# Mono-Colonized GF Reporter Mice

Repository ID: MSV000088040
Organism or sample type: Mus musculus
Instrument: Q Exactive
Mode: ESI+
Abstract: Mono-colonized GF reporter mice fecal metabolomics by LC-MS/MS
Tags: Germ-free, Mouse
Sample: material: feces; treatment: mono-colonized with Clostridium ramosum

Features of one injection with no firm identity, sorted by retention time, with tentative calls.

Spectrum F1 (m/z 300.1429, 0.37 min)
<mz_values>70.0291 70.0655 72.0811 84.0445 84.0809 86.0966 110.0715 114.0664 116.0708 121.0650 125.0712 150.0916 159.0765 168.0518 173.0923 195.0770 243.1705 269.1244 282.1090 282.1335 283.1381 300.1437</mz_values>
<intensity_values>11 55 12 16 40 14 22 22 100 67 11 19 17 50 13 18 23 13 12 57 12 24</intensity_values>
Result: Neutral losses: H2O to 282.1335. Small ions: 150.0916 C9H12NO+, 125.0712 C6H9N2O+, 121.0650 C8H9O+, 116.0708 C5H10NO2+, 114.0664 C4H8N3O+, 110.0715 C5H8N3+, 86.0966 C5H12N+, 84.0809 C5H10N+, 84.0445 C4H6NO+, 72.0811 C4H10N+, 70.0655 C4H8N+, 70.0291 C3H4NO+.

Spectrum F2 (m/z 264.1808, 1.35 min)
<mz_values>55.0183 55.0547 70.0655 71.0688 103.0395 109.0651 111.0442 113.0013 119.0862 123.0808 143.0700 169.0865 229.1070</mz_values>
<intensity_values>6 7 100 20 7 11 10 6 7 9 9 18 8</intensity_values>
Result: Ion formula probably C12H26NO5+. Another ion of the same compound would help confirm this.
Fragment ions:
m/z 55.0183 C3H3O+
m/z 55.0547 C4H7+
m/z 70.0655 C4H8N+
m/z 103.0395 C4H7O3+
m/z 109.0651 C7H9O+
m/z 111.0442 C6H7O2+
m/z 119.0862 C9H11+
m/z 143.0700 C7H11O3+
m/z 169.0865 C9H13O3+

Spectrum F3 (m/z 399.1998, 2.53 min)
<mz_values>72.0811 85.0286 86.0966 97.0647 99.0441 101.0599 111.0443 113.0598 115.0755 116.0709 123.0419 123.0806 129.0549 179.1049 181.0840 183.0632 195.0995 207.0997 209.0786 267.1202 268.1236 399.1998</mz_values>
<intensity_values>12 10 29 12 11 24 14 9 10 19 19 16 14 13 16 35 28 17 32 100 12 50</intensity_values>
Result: Small ions: 129.0549 C6H9O3+, 116.0709 C5H10NO2+, 115.0755 C6H11O2+, 113.0598 C6H9O2+, 111.0443 C6H7O2+, 101.0599 C5H9O2+, 86.0966 C5H12N+, 85.0286 C4H5O2+, 72.0811 C4H10N+.

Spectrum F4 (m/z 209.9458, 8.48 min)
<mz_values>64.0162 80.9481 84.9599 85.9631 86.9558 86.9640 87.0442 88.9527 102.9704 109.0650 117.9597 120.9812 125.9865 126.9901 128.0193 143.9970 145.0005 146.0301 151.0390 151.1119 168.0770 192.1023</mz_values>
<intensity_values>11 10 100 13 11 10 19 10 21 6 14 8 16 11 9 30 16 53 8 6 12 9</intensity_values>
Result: Unknown.
